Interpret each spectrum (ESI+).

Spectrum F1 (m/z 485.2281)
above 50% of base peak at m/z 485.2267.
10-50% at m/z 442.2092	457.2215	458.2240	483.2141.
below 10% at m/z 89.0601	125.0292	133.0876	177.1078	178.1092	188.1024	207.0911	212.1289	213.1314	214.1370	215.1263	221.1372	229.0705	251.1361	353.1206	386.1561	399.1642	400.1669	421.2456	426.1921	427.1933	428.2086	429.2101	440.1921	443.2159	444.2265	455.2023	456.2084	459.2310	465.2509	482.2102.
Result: Ion formula probably C25H30N6NaO3+. This scan alone may not settle the call. Retention 3.9 min.

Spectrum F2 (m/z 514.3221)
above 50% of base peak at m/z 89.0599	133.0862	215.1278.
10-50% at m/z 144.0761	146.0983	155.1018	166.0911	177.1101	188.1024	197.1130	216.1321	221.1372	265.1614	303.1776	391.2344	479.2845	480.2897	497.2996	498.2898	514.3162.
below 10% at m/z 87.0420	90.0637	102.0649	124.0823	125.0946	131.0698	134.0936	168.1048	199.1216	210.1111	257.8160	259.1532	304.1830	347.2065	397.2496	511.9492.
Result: C23H48NO11+; most likely C23H44O11 as [M+NH4]+. No structure assigned. Estimated probability 0.89. Retention 4.0 min.
Annotated peaks: 89.0599: C4H9O2+; 131.0698: C6H11O3+; 210.1111: C11H16NO3+; 215.1278: C11H19O4+; 221.1372: C10H21O5+; 259.1532: C13H23O5+; 479.2845: C23H43O10+ (loss of H2O + NH3); 498.2898: C22H44NO11+ (loss of CH4); 514.3162: C23H48NO11+ precursor
Ranked candidates for C23H44O11 [M+NH4]+: O=C(O)CCCCCCCC(=O)OCCOCCOCCOCCOCCOCCOCCO (in silico) (0.18); none of these (0.82)

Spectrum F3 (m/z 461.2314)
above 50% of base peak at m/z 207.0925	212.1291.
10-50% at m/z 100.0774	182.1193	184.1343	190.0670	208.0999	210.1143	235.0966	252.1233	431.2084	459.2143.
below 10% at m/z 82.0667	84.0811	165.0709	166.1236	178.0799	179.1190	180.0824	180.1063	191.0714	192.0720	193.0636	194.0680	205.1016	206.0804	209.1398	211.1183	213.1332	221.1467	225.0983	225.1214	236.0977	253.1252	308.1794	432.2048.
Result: Ion formula probably C25H29N6O3+. This scan alone may not settle the call. Estimated probability 0.79. Retention 4.0 min.
Annotated peaks: 84.0811: C5H10N+; 206.0804: C11H12NO3+; 207.0925: C14H11N2+; 208.0999: C14H12N2+•; 210.1143: C14H14N2+•; 212.1291: C14H16N2+•; 225.0983: C9H13N4O3+; 235.0966: C14H11N4+; 252.1233: C14H14N5+; 432.2048: C24H26N5O3+ (loss of CH3N)

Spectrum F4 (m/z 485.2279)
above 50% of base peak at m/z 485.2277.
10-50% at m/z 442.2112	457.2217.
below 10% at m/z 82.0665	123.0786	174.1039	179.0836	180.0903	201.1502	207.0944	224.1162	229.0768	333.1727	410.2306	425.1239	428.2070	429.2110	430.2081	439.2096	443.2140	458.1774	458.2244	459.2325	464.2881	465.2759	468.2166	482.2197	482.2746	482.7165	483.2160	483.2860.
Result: Ion formula probably C25H30N6NaO3+. Retention 4.0 min.

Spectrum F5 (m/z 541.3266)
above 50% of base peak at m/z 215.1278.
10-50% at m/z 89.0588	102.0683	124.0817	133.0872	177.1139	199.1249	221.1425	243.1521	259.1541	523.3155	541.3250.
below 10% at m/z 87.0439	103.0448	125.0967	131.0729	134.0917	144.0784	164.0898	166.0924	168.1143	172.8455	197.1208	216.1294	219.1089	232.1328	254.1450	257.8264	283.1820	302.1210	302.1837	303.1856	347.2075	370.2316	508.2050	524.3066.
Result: Precursor loses H2O to 523.3155. Small ions: 125.0967 C8H13O+, 89.0588 C4H9O2+, 87.0439 C4H7O2+. No formula scored well. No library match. Retention 4.0 min.

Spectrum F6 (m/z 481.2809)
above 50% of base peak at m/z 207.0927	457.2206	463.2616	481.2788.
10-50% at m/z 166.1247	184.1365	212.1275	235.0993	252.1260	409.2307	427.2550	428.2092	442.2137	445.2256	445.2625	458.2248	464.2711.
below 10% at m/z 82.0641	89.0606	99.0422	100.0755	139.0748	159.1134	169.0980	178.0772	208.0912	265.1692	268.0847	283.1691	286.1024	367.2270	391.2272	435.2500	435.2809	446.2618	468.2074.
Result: Ion formula probably C26H41O8+. This scan alone may not settle the call. Much of the strong signal is not assigned to this ion. Retention 4.0 min.

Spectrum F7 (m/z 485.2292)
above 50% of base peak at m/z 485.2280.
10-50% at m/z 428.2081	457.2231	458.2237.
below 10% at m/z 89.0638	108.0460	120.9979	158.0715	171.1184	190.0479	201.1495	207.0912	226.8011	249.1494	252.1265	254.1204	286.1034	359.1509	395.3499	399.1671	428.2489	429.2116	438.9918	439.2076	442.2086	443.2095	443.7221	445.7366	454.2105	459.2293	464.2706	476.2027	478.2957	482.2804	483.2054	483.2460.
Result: Ion formula C25H30N6NaO3+; adduct and structure open. Another ion of the same compound would help confirm this. Retention 4.0 min.

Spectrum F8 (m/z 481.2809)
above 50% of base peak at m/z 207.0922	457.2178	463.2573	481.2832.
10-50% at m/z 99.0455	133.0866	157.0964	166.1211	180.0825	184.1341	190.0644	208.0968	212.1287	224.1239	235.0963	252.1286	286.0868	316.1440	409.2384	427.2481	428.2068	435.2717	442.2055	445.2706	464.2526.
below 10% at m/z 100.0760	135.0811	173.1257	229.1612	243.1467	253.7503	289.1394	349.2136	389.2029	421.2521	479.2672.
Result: Precursor loses NH3 to 464.2526, 3 H2O to 427.2481. Small ions: 135.0811 C9H11O+, 100.0760 C5H10NO+. No formula scored well. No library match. Retention 4.0 min.

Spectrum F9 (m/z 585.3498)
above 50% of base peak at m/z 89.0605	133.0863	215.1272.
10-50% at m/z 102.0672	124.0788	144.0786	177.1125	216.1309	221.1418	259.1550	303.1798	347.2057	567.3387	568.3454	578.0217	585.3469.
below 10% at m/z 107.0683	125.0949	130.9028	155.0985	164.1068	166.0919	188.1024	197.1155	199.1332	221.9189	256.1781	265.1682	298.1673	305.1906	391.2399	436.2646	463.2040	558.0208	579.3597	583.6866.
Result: C27H53O13+; most likely C27H52O13 as [M+H]+. No structure assigned. Estimated probability 0.75. Retention 4.0 min.
Annotated peaks: 89.0605: C4H9O2+; 125.0949: C8H13O+; 177.1125: C8H17O4+; 199.1332: C11H19O3+; 215.1272: C11H19O4+; 259.1550: C13H23O5+; 303.1798: C15H27O6+; 305.1906: C22H25O+; 347.2057: C17H31O7+; 567.3387: C27H51O12+ (loss of H2O); 585.3469: C27H53O13+ precursor
Ranked candidates for C27H52O13 [M+H]+: O=C(O)CCCCCCCC(=O)OCCOCCOCCOCCOCCOCCOCCOCCOCCO (in silico) (0.10); C#CCOCCOCCOCCOCCOCCOCCOCCOCCOCCOCCOCCOCCO (0.06); none of these (0.84)

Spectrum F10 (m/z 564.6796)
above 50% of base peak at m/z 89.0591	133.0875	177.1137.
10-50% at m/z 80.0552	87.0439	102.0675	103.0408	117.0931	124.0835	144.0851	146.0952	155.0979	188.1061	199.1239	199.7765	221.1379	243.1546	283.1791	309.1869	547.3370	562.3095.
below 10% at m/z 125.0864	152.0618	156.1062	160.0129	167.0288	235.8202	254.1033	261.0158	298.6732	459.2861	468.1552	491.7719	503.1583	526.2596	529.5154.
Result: Small ions: 89.0591 C4H9O2+, 87.0439 C4H7O2+. No formula scored well. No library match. Retention 4.0 min.

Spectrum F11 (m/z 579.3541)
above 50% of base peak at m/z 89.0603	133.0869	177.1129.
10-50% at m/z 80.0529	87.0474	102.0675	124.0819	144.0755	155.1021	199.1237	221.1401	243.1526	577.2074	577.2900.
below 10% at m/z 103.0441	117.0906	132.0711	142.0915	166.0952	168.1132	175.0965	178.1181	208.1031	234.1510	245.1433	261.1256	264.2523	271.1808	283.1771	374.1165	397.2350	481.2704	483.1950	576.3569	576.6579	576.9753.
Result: Ion formula probably C32H51O9+. This scan alone may not settle the call. Retention 4.1 min.

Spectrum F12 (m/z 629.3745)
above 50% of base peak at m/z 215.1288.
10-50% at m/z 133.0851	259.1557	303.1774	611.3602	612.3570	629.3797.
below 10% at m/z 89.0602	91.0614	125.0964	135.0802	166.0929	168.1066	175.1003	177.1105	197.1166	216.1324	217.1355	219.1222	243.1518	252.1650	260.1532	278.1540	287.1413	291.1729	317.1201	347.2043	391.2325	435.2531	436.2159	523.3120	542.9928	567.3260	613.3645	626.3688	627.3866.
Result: Ion formula probably C29H57O14+. This scan alone may not settle the call. Retention 4.1 min.

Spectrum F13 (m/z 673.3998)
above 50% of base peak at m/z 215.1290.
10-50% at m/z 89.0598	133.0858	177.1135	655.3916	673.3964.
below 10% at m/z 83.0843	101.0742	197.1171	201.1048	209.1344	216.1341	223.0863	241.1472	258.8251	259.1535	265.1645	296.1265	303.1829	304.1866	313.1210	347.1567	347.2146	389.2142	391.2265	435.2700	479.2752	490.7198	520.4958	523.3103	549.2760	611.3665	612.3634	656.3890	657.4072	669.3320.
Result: Ion formula probably C31H61O15+. This scan alone may not settle the call. Retention 4.1 min.

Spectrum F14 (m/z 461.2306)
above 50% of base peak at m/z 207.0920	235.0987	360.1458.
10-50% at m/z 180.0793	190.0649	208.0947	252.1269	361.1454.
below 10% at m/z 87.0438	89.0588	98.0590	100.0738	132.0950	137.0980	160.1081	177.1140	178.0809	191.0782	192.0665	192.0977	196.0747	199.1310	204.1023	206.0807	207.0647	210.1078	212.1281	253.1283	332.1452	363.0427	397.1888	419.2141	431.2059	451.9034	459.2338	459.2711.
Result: C25H29N6O3+; most likely C25H28N6O3 as [M+H]+. No structure assigned. Estimated probability 0.72. Retention 4.1 min.
Annotated peaks: 87.0438: C4H7O2+; 98.0590: C5H8NO+; 180.0793: C13H10N+; 190.0649: C14H8N+; 196.0747: C13H10NO+; 204.1023: C12H14NO2+; 206.0807: C11H12NO3+; 207.0920: C14H11N2+; 212.1281: C11H18NO3+; 360.1458: C20H18N5O2+ (loss of C5H11NO); 361.1454: C24H17N4+ (loss of CH12N2O3)

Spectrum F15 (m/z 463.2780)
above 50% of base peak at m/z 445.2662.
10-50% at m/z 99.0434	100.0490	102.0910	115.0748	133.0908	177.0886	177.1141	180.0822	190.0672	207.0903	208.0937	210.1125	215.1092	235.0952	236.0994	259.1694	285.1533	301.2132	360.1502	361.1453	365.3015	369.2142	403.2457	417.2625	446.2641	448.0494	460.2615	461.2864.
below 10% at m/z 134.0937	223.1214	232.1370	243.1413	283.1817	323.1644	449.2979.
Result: Precursor loses H2O to 445.2662, H3PO4 to 365.3015. No formula scored well. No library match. Retention 4.1 min.

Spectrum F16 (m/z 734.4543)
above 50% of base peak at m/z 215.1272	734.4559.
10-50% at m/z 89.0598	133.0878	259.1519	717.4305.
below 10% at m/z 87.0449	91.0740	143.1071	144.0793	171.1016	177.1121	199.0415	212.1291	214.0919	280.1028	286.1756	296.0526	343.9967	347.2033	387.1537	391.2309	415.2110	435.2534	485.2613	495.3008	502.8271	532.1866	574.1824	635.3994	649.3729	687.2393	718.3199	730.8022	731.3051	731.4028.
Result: C33H68NO16+; most likely C33H64O16 as [M+NH4]+. No structure assigned. This scan alone may not settle the call. Estimated probability 0.87. Retention 4.2 min.
Annotated peaks: 87.0449: C4H7O2+; 89.0598: C4H9O2+; 143.1071: C8H15O2+; 171.1016: C9H15O3+; 177.1121: C8H17O4+; 214.0919: C6H16NO7+; 215.1272: C11H19O4+; 259.1519: C13H23O5+; 280.1028: C10H18NO8+; 391.2309: C19H35O8+; 485.2613: C21H41O12+; 635.3994: C32H59O12+ (loss of CH9NO4); 734.4559: C33H68NO16+ precursor
Ranked candidates for C33H64O16 [M+NH4]+: O=C(O)CCCCCCCC(=O)OCCOCCOCCOCCOCCOCCOCCOCCOCCOCCOCCOCCO (in silico) (0.16); none of these (0.84)

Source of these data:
Organism or sample type: Homo sapiens
MS platform: maXis impact HD
Method: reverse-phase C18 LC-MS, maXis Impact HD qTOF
Material: stool (fecal swab)
Extract: 90% ethanol-water
Data set: American Gut Phase 1 - Metabolomics
